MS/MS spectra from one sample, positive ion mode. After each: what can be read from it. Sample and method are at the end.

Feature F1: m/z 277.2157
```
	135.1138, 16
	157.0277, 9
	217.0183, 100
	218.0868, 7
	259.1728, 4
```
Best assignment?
Ion formula probably C18H29O2+. This scan alone may not settle the call. Much of the strong signal is not assigned to this ion. Eluted at 9.4 min.

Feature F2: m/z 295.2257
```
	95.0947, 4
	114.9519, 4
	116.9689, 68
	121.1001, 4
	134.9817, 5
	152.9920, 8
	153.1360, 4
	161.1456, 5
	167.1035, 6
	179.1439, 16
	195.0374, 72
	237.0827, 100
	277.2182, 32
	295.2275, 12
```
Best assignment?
Ion formula probably C18H31O3+. This ion alone may not settle the call. Much of the strong signal is not assigned to this ion. Eluted at 9.5 min.

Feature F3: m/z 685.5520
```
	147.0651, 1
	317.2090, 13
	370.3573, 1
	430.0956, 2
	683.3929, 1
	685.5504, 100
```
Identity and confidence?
C45H74NaO3+; most likely C45H74O3 as [M+Na]+. No structure assigned. Class: Steroids and steroid derivatives. This ion alone may not settle the call. (p = 0.88). Eluted at 9.5 min.
Peaks: 317.2090: C18H30NaO3+; 685.5504: C45H74NaO3+ precursor

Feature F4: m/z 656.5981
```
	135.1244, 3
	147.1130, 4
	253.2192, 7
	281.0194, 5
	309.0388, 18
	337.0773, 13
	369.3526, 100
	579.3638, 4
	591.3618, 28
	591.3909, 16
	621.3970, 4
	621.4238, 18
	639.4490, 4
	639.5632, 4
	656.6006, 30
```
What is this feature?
C43H78NO3+; most likely C43H74O3 as [M+NH4]+. No structure assigned. This scan alone may not settle the call. (p = 0.71). Eluted at 9.5 min.
Peaks: 369.3526: C27H45+; 656.6006: C43H78NO3+ precursor

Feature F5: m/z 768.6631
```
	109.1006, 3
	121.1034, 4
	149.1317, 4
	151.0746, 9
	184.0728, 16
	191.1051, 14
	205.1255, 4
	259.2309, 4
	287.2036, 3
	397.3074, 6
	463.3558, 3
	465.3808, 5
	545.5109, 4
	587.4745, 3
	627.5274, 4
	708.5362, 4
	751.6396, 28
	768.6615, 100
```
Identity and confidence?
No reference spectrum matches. No formula scored well. Mass differences fit NH3 to 751.6396. By mass alone: 109.1006 C8H13+. Eluted at 9.5 min.

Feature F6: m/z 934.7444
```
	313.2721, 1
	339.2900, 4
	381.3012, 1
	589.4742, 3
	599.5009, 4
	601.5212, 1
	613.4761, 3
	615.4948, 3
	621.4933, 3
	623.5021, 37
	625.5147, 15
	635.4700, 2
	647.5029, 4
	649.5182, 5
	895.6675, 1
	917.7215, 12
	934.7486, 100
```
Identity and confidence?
C59H100NO7+; most likely C59H96O7 as [M+NH4]+. No structure assigned. Class: Glycerolipids. (p = 0.88). Eluted at 9.6 min.
Peaks: 339.2900: C21H39O3+; 623.5021: C41H67O4+; 635.4700: C41H63O5+; 647.5029: C43H67O4+; 649.5182: C43H69O4+; 917.7215: C59H97O7+; 934.7486: C59H100NO7+ precursor

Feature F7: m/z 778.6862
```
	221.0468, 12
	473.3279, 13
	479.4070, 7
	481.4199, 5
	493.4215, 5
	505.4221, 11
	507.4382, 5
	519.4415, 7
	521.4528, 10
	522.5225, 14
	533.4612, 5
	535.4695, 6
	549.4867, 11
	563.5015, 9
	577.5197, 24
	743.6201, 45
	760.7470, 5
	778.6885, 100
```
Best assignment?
Ion formula probably C48H92NO6+. This scan alone may not settle the call. Eluted at 9.7 min.

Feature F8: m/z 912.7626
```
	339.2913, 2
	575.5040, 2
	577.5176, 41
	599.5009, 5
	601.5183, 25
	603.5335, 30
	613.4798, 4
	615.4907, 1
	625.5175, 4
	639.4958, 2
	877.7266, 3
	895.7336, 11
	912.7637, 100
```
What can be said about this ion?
Ion formula probably C57H102NO7+. Eluted at 9.9 min.
Peaks: 339.2913: C21H39O3+; 575.5040: C37H67O4+; 577.5176: C37H69O4+; 601.5183: C39H69O4+; 603.5335: C39H71O4+; 625.5175: C41H69O4+; 877.7266: C57H97O6+; 912.7637: C57H102NO7+ precursor

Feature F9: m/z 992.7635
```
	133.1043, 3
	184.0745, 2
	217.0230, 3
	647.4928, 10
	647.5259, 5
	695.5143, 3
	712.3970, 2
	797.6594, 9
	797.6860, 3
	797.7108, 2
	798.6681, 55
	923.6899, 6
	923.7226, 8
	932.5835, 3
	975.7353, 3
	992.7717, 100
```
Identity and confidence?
Ion formula probably C65H102NO6+. Eluted at 9.9 min.
Peaks: 647.4928: C42H65NO4+•; 647.5259: C40H71O6+; 797.6594: C58H85O+; 798.6681: C58H86O+•; 992.7717: C65H102NO6+ precursor

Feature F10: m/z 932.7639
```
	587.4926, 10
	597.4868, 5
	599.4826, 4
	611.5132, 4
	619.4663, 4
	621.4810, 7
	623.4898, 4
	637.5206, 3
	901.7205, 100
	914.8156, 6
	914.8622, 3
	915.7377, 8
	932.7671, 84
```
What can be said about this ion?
Ion formula probably C60H102NO6+. This scan alone may not settle the call. Eluted at 10.1 min.

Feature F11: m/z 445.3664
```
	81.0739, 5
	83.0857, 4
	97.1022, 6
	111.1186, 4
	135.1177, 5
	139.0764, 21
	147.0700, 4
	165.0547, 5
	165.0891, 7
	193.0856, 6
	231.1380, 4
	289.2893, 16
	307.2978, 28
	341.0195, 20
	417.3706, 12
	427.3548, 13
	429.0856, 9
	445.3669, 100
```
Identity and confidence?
Reads as siloxane background ion. This scan alone may not settle the call. (p = 0.93). Eluted at 10.3 min.

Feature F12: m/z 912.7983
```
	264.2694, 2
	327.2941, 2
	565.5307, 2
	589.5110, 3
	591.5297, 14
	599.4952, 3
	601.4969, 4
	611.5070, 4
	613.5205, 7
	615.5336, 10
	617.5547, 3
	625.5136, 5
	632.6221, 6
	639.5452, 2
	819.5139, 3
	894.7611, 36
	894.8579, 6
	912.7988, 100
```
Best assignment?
Composition C58H106NO6+; not identified further. Eluted at 10.5 min.

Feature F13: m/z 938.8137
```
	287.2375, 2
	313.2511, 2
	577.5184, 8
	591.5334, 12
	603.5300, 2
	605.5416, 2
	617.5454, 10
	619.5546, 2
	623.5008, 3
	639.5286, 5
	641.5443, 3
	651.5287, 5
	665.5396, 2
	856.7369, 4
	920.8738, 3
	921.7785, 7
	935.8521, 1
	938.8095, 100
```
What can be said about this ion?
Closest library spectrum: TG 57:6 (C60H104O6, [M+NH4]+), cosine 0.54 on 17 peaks; too weak to name it. No formula scored well. Eluted at 10.5 min.

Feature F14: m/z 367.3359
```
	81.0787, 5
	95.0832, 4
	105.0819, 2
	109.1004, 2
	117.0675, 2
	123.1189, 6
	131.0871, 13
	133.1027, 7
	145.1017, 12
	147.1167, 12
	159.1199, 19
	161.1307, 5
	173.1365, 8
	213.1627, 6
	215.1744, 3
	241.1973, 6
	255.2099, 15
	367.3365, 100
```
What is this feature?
Ion formula probably C27H43+. Eluted at 10.5 min.

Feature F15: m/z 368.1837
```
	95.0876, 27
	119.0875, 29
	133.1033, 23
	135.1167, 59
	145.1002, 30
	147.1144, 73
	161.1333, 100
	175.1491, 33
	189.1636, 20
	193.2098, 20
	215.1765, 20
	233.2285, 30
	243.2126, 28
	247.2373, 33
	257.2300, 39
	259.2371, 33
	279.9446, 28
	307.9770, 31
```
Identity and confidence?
Ion formula probably C22H26NO4+. This scan alone may not settle the call. Much of the strong signal is not assigned to this ion. Eluted at 10.6 min.

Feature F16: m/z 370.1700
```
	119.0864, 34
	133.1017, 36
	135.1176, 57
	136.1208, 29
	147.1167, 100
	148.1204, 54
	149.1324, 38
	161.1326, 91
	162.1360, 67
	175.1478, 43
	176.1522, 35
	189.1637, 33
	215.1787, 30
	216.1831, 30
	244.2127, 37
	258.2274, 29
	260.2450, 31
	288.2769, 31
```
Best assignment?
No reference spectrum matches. No formula scored well. By mass alone: 161.1326 C12H17+, 149.1324 C11H17+, 147.1167 C11H15+, 135.1176 C10H15+, 133.1017 C10H13+, 119.0864 C9H11+. Eluted at 10.7 min.

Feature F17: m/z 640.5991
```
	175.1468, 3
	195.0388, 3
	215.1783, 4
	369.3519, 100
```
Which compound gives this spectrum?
Probably CE 16:1, C43H74O2, as [M+NH4]+. (p = 0.85). Eluted at 10.7 min.
Peaks: 369.3519: C27H45+

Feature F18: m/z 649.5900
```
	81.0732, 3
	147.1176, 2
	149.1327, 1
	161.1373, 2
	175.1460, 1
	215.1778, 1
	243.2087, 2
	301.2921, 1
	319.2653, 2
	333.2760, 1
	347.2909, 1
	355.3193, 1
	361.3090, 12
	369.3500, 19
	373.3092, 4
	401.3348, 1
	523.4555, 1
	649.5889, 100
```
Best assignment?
Ion formula probably C45H77O2+. This scan alone may not settle the call. Eluted at 10.7 min.

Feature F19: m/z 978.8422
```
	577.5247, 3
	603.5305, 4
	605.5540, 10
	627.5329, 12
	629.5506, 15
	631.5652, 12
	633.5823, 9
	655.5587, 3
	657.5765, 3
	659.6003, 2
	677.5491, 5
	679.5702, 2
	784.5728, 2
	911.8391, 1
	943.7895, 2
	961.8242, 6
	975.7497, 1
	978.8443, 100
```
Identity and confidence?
Ion formula probably C63H112NO6+. (p = 0.86). Eluted at 10.7 min.
Peaks: 577.5247: C40H67NO+•; 627.5329: C41H71O4+; 629.5506: C41H73O4+; 631.5652: C41H75O4+; 633.5823: C41H77O4+; 659.6003: C43H79O4+; 677.5491: C45H73O4+; 679.5702: C45H75O4+; 961.8242: C63H109O6+; 978.8443: C63H112NO6+ precursor

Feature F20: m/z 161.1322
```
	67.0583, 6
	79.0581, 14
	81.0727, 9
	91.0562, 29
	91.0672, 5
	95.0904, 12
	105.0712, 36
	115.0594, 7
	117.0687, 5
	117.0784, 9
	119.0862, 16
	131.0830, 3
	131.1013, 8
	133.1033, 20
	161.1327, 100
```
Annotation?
Composition C12H17+; not identified further. This scan alone may not settle the call. Eluted at 10.7 min.

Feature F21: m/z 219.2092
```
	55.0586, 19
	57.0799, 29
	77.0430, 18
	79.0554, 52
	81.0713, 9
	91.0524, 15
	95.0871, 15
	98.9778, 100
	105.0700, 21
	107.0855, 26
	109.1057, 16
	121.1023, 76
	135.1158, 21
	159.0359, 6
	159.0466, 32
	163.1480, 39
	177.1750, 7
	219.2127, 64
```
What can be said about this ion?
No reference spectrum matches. No formula scored well. Mass differences fit C4H8 to 163.1480. By mass alone: 163.1480 C12H19+, 107.0855 C8H11+, 105.0700 C8H9+. Eluted at 10.7 min.

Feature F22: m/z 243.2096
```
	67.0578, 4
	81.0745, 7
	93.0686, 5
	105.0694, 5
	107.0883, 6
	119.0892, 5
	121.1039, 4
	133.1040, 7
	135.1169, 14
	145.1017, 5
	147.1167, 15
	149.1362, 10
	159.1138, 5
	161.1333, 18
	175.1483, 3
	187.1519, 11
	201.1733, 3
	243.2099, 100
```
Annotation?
Ion formula probably C18H27+. This scan alone may not settle the call. Eluted at 10.7 min.

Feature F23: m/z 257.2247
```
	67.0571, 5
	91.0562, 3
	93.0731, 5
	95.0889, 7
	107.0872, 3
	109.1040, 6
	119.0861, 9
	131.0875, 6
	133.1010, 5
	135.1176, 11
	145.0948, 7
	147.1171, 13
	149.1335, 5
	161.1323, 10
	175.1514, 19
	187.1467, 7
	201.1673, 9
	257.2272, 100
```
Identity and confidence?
Composition C19H29+; not identified further. This scan alone may not settle the call. Eluted at 10.7 min.

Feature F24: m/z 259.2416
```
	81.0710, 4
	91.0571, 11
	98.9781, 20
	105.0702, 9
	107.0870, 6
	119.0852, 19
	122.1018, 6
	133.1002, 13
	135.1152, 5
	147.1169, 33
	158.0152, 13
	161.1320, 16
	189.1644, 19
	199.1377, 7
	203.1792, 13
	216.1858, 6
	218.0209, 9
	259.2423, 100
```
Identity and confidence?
Ion formula probably C19H31+. (p = 0.69). Eluted at 10.7 min.
Ranked candidates for C19H32O [M+H-H2O]+: CCCC=CCC=CCC=CC=CC(O)CCCCC (in silico): 7%; CCCC=CCC=CC=CC(O)CC=CCCCCC (in silico): 3%; none of these: 90%
Peaks: 105.0702: C8H9+; 119.0852: C9H11+; 147.1169: C11H15+; 161.1320: C12H17+; 189.1644: C14H21+; 203.1792: C15H23+; 259.2423: C19H31+ precursor

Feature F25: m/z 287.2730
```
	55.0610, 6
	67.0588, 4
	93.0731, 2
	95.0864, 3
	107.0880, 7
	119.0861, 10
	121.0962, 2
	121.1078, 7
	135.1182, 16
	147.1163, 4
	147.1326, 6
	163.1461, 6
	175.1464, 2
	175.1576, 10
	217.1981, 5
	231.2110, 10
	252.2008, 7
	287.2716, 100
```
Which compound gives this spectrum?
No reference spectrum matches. No formula scored well. Mass differences fit C4H8 to 231.2110. By mass alone: 147.1163 C11H15+, 119.0861 C9H11+, 95.0864 C7H11+. Eluted at 10.7 min.

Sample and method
Sample origin: Homo sapiens
Study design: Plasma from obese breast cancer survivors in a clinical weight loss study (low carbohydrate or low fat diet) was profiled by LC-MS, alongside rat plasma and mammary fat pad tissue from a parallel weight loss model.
Sample metadata: method: QTOF positive mode; material: plasma
Dataset: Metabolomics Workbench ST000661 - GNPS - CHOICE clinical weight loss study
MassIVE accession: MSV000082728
